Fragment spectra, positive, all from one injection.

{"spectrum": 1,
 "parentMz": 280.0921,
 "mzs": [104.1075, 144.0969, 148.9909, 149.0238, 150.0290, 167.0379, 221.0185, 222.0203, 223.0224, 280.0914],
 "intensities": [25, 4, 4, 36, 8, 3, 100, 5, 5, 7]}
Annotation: [M+Na]+ of C8H20NO6P; best candidate, uncertain: Glycero-3-phosphocholine, C[N+](C)(C)CCOP(=O)([O-])OCC(O)CO. Likely class: Glycerophospholipids. Observed at 0.3 min.
Peak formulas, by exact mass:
- 104.1075 C5H14NO+
- 221.0185 C5H11NaO6P+
- 280.0914 C8H20NNaO6P+ (precursor)
Structure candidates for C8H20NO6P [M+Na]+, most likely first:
- Glycero-3-phosphocholine, C[N+](C)(C)CCOP(=O)([O-])OCC(O)CO, p=0.58
- beta-glycerylphosphocholine, C[N+](C)(C)CCOP(=O)([O-])OC(CO)CO, p=0.04
- other, p=0.38

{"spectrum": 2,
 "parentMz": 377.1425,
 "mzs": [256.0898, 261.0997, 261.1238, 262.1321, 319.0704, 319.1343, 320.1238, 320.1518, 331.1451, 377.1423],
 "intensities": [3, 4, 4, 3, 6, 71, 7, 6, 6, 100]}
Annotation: Composition C17H21N4O6+; not identified further. This scan alone may not settle the call. Observed at 2.7 min.

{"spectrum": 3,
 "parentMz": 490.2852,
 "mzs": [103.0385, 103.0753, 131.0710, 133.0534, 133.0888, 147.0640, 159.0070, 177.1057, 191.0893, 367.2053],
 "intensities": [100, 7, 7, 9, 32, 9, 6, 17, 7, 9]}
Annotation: Tentative composition C20H44NO12+. Observed at 3.1 min.
Peak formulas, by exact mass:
- 103.0385 C4H7O3+
- 103.0753 C5H11O2+
- 131.0710 C6H11O3+
- 147.0640 C6H11O4+

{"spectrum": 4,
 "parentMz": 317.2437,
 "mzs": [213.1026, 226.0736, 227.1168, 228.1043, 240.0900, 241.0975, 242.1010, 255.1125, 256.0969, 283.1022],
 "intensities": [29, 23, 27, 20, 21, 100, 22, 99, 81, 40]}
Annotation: Tentative composition C21H33O2+. May be an in-source fragment. Much of the strong signal is not assigned to this ion. Observed at 3.4 min.

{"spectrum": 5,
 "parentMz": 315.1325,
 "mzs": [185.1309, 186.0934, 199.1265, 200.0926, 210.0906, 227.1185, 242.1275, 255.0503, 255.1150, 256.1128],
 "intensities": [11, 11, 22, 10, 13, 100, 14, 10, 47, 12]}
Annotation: C17H19N2O4+; most likely C17H18N2O4 as [M+H]+. No structure assigned. Observed at 3.9 min.
Peak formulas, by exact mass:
- 185.1309 C14H17+
- 200.0926 C9H14NO4+
- 210.0906 C14H12NO+
- 227.1185 C14H15N2O+

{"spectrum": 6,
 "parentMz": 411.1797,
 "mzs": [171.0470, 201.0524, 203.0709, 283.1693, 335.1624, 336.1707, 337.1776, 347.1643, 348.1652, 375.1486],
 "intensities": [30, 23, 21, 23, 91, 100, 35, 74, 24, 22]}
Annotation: Tentative composition C21H31O6S+. This scan alone may not settle the call. Much of the strong signal is not assigned to this ion. Observed at 4.0 min.

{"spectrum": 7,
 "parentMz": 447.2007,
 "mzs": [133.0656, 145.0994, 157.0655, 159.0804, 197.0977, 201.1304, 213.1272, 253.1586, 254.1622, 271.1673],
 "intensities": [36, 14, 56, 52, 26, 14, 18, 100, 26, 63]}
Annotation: C24H31O8+; most likely C24H30O8 as [M+H]+. No structure assigned. Likely class: Steroids and steroid derivatives. Observed at 4.0 min.
Peak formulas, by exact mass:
- 133.0656 C9H9O+
- 157.0655 C11H9O+
- 159.0804 C11H11O+
- 213.1272 C15H17O+
- 253.1586 C18H21O+
- 271.1673 C18H23O2+
Structure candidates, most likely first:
- Estrone-3-(beta-D-glucuronide), CC12CCC3c4ccc(OC5OC(C(=O)O)C(O)C(O)C5O)cc4CCC3C1CCC2=O as [M+H]+, p=0.23
- 16-Glucuronide-estriol, CC12CCC3c4ccc(O)cc4CCC3C1CC(OC1OC(C(=O)O)C(O)C(O)C1O)C2O as [M+H-H2O]+, p=0.08
- other, p=0.69

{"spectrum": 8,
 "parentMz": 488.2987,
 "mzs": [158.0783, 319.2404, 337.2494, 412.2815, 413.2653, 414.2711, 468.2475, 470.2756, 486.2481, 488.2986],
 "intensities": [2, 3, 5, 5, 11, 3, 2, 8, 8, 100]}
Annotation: [M+Na]+ of C26H43NO6; a weak lead is glycocholic acid, CC(CCC(=O)NCC(=O)O)C1CCC2C3C(O)CC4CC(O)CCC4(C)C3CC(O)C12C or something close to it. Likely class: Steroids and steroid derivatives. Observed at 4.1 min.
Peak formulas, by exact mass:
- 158.0783 C5H13NNaO3+
- 413.2653 C24H38NaO4+
- 488.2986 C26H43NNaO6+ (precursor)

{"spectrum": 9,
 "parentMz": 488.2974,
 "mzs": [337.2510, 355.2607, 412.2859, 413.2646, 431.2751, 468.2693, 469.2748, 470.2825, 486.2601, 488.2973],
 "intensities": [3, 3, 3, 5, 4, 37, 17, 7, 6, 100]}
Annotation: C26H43NNaO6+; most likely C26H43NO6 as [M+Na]+. No structure assigned. Observed at 4.4 min.

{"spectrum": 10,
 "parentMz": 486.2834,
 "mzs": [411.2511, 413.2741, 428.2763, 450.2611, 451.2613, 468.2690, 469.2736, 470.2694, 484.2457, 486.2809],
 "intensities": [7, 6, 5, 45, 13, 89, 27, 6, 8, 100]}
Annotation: C28H40NO6+; most likely C28H39NO6 as [M+H]+. No structure assigned. Observed at 4.5 min.

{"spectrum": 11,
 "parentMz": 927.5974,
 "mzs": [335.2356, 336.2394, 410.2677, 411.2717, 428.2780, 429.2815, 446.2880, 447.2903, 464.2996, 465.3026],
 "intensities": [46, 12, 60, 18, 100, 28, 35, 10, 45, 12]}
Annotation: Tentative composition C52H83N2O12+. Observed at 4.5 min.
Peak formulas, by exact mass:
- 335.2356 C24H31O+
- 410.2677 C26H36NO3+
- 428.2780 C26H38NO4+
- 446.2880 C26H40NO5+
- 464.2996 C26H42NO6+

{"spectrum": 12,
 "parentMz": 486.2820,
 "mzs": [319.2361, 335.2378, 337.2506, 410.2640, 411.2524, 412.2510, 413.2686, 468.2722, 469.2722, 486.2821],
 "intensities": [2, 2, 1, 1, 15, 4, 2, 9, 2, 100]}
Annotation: C26H41NNaO6+; most likely C26H41NO6 as [M+Na]+. No structure assigned. Likely class: Steroids and steroid derivatives. Observed at 4.5 min.
Peak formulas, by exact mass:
- 335.2378 C24H31O+
- 410.2640 C24H37NNaO3+
- 468.2722 C26H39NNaO5+
- 486.2821 C26H41NNaO6+ (precursor)
Structure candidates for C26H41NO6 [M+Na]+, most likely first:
- 7-oxo-glycodeoxycholate, CC(CCC(=O)NCC(=O)O)C1CCC2C3C(=O)CC4CC(O)CCC4(C)C3CC(O)C12C, p=0.22
- other, p=0.78

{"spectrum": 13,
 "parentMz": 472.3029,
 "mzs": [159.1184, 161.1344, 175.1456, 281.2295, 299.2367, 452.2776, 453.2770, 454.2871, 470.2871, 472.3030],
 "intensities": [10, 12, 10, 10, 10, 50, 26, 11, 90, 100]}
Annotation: Tentative composition C26H43NNaO5+. This scan alone may not settle the call. Observed at 4.6 min.

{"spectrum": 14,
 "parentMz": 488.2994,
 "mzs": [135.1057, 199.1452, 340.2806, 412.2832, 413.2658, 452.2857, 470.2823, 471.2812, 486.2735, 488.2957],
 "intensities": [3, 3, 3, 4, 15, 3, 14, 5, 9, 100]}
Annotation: C26H43NNaO6+; most likely C26H43NO6 as [M+Na]+. No structure assigned. Observed at 4.7 min.

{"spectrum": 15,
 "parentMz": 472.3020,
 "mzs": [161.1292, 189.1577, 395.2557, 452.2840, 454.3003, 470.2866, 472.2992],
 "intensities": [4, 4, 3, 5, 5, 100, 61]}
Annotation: Composition C26H43NNaO5+; not identified further. Observed at 4.8 min.

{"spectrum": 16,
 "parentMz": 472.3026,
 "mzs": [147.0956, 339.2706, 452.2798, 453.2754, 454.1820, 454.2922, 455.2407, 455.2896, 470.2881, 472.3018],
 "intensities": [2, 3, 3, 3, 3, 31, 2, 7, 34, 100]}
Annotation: Tentative composition C26H43NNaO5+. Observed at 4.9 min.

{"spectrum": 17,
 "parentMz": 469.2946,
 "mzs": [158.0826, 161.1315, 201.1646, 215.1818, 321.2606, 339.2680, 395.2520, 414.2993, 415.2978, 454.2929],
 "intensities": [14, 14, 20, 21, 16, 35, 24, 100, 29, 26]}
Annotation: Unknown. Observed at 5.1 min.

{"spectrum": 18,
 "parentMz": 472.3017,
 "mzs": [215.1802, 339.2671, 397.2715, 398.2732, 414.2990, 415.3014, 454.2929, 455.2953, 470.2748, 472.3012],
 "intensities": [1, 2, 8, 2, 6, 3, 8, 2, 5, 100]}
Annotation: [M+Na]+ of C26H43NO5; best candidate, uncertain: glycodeoxycholic acid, CC(CCC(=O)NCC(=O)O)C1CCC2C3CCC4CC(O)CCC4(C)C3CC(O)C12C. Likely class: Steroids and steroid derivatives. Observed at 5.1 min.
Peak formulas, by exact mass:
- 215.1802 C16H23+
- 397.2715 C24H38NaO3+
- 454.2929 C26H41NNaO4+
- 472.3012 C26H43NNaO5+ (precursor)
Structure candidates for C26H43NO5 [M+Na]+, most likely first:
- glycodeoxycholic acid, CC(CCC(=O)NCC(=O)O)C1CCC2C3CCC4CC(O)CCC4(C)C3CC(O)C12C, p=0.61
- CC(CCC(=O)NCC(=O)O)C1CCC2C3C(O)CC4CCCCC4(C)C3CC(O)C12C (in silico), p=0.03
- other, p=0.36

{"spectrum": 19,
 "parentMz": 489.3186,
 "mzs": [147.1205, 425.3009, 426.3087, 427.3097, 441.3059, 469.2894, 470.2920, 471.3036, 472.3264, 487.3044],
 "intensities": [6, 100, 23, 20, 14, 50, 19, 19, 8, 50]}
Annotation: C27H46NaO6+; most likely C27H46O6 as [M+Na]+. No structure assigned. Observed at 5.2 min.

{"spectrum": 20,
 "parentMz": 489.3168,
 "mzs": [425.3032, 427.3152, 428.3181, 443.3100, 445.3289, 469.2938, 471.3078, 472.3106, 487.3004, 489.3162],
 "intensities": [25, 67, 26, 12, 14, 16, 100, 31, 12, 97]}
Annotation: C27H46NaO6+; most likely C27H46O6 as [M+Na]+. No structure assigned. Likely class: Steroids and steroid derivatives. Observed at 5.2 min.
Peak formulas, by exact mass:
- 425.3032 C26H42NaO3+
- 427.3152 C26H44NaO3+
- 443.3100 C26H44NaO4+
- 445.3289 C26H46NaO4+
- 471.3078 C27H44NaO5+
- 489.3162 C27H46NaO6+ (precursor)
Structure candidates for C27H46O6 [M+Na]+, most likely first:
- CC(CCC(O)C(C)C(=O)O)C1CCC2C3C(O)CC4CC(O)CCC4(C)C3CC(O)C12C, p=0.07
- CC(CCCC(C)(O)C(=O)O)C1CCC2C3C(O)CC4CC(O)CCC4(C)C3CC(O)C12C, p=0.05
- other, p=0.88

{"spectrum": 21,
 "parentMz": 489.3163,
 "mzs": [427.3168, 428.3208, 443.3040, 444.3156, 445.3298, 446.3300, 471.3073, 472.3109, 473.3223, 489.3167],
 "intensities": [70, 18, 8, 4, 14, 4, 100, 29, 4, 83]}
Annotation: C27H46NaO6+; most likely C27H46O6 as [M+Na]+. No structure assigned. Likely class: Steroids and steroid derivatives. Observed at 5.2 min.
Peak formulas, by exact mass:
- 427.3168 C26H44NaO3+
- 445.3298 C26H46NaO4+
- 471.3073 C27H44NaO5+
- 489.3167 C27H46NaO6+ (precursor)
Structure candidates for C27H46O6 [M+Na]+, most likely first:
- CC(CCC(O)C(C)C(=O)O)C1CCC2C3C(O)CC4CC(O)CCC4(C)C3CC(O)C12C, p=0.07
- CC(CCCC(C)(O)C(=O)O)C1CCC2C3C(O)CC4CC(O)CCC4(C)C3CC(O)C12C, p=0.05
- other, p=0.88

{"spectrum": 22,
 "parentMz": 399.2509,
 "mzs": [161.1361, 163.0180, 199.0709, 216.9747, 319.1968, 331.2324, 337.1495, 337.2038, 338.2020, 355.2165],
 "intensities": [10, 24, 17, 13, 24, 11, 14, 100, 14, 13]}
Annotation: Tentative composition C18H40O7P+. This ion alone may not settle the call. Much of the strong signal is not assigned to this ion. Observed at 5.4 min.

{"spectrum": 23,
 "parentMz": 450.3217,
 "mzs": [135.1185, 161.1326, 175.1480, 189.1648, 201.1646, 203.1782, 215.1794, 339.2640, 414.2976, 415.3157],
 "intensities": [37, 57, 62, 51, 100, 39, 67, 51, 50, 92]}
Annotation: [M+H]+ of C26H43NO5, probably Glycoursodeoxycholic acid, CC(CCC(=O)NCC(=O)O)C1CCC2C3C(O)CC4CC(O)CCC4(C)C3CCC12C. Likely class: Steroids and steroid derivatives. This scan alone may not settle the call. Observed at 5.6 min.
Peak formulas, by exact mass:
- 161.1326 C12H17+
- 175.1480 C13H19+
- 189.1648 C14H21+
- 201.1646 C15H21+
- 203.1782 C15H23+
- 215.1794 C16H23+
- 414.2976 C26H40NO3+
Structure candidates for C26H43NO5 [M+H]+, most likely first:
- Glycoursodeoxycholic acid, CC(CCC(=O)NCC(=O)O)C1CCC2C3C(O)CC4CC(O)CCC4(C)C3CCC12C, p=0.78
- glycodeoxycholic acid, CC(CCC(=O)NCC(=O)O)C1CCC2C3CCC4CC(O)CCC4(C)C3CC(O)C12C, p=0.03
- other, p=0.19

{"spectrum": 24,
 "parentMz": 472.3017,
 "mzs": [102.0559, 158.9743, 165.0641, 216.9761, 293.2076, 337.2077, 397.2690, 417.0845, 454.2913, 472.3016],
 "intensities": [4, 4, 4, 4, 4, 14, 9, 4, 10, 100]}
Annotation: Tentative composition C26H43NNaO5+. Likely class: Steroids and steroid derivatives. Observed at 5.7 min.
Peak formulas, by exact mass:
- 102.0559 C4H8NO2+
- 293.2076 C16H30NaO3+
- 397.2690 C24H38NaO3+
- 454.2913 C26H41NNaO4+
- 472.3016 C26H43NNaO5+ (precursor)

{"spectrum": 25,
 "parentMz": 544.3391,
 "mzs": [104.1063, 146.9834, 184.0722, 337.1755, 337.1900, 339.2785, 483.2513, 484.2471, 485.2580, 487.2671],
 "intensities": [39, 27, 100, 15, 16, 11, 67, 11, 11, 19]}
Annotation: Tentatively the lipid LPC 20:4 (C28H50NO7P, [M+H]+). Observed at 5.8 min.
Peak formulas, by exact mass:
- 104.1063 C5H14NO+
- 184.0722 C5H15NO4P+
- 337.1755 C15H30O6P+
- 337.1900 C19H30O3P+

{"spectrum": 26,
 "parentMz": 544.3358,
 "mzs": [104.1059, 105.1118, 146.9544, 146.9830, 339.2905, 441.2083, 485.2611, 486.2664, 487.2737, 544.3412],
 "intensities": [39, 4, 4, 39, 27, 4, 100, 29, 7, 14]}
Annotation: C26H52NNaO7P+; most likely C26H52NO7P as [M+Na]+. No structure assigned. Likely class: Glycerophospholipids. Observed at 6.1 min.
Peak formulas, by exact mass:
- 104.1059 C5H14NO+
- 339.2905 C21H39O3+
- 485.2611 C23H43NaO7P+
- 544.3412 C26H52NNaO7P+ (precursor)

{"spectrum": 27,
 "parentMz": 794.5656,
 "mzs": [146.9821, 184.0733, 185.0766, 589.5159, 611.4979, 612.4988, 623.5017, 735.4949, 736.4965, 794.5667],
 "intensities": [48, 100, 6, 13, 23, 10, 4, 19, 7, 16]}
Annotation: C45H81NO8P+; most likely C45H80NO8P as [M+H]+. No structure assigned. Likely class: Glycerophospholipids. This scan alone may not settle the call. Observed at 7.4 min.
Peak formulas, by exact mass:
- 184.0733 C5H15NO4P+
- 589.5159 C38H69O4+
- 735.4949 C42H72O8P+
- 794.5667 C45H81NO8P+ (precursor)

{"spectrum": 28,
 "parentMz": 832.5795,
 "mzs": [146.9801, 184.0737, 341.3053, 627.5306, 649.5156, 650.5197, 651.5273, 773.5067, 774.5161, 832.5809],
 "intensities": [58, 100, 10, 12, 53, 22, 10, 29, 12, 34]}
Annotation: Tentative composition C46H84NNaO8P+. Likely class: Glycerophospholipids. Observed at 8.7 min.
Peak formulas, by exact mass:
- 341.3053 C21H41O3+
- 773.5067 C43H75NaO8P+
- 832.5809 C46H84NNaO8P+ (precursor)

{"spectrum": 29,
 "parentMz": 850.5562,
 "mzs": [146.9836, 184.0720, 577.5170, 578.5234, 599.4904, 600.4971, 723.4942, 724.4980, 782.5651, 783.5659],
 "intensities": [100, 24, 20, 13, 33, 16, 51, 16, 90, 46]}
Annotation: Tentative composition C45H82NNaO10P+. This ion alone may not settle the call. Observed at 8.8 min.

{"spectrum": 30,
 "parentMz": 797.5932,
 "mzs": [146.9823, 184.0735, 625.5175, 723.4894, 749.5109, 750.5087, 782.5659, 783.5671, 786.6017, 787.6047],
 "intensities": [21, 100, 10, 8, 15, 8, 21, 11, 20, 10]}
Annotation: Tentative composition C45H83NO8P+. Observed at 8.8 min.

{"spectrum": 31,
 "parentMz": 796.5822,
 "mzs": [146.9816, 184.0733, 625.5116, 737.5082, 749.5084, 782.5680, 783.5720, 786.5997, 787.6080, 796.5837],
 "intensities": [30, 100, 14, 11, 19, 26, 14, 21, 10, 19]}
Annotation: C45H83NO8P+; most likely C45H82NO8P as [M+H]+. No structure assigned. Observed at 8.9 min.
Peak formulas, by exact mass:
- 184.0733 C5H15NO4P+
- 625.5116 C34H74O7P+
- 737.5082 C42H74O8P+
- 782.5680 C44H81NO8P+
- 796.5837 C45H83NO8P+ (precursor)

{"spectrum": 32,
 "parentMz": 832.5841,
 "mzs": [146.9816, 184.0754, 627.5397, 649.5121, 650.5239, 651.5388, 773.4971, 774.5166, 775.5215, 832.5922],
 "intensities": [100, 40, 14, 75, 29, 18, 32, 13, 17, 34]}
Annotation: Tentatively the lipid PC O-38:5;O (C46H84NO8P, [M+Na]+). Observed at 9.3 min.
Peak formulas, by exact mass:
- 184.0754 C12H10NO+
- 627.5397 C36H77NaO4P+
- 775.5215 C43H77NaO8P+

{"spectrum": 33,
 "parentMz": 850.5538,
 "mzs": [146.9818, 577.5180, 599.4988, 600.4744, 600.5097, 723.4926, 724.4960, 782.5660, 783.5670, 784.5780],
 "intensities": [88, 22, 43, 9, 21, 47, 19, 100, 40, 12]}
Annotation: Tentative composition C45H82NNaO10P+. This ion alone may not settle the call. Observed at 9.3 min.

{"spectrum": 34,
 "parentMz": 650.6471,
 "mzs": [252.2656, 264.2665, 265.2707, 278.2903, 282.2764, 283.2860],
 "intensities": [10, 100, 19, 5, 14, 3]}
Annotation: Tentatively the lipid Cer 42:1;O2 (C42H83NO3, [M+H]+). Observed at 9.5 min.
Peak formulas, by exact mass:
- 264.2665 C18H34N+
- 282.2764 C18H36NO+

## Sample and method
Source given for the study: animalia
Instrument: maXis
Preparation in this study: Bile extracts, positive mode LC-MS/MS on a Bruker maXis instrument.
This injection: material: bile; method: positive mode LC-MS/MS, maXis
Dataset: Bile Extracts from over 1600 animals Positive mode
